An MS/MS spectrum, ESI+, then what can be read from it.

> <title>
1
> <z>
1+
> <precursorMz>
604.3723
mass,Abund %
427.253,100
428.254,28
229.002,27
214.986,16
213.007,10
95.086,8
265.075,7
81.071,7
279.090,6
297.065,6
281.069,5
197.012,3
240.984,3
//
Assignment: Fragments with one fitting formula: 95.086 C7H11+, 81.071 C6H9+. Elutes at 739 s.

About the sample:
Source: Homo sapiens
Instrument: Q-Exactive
Preparation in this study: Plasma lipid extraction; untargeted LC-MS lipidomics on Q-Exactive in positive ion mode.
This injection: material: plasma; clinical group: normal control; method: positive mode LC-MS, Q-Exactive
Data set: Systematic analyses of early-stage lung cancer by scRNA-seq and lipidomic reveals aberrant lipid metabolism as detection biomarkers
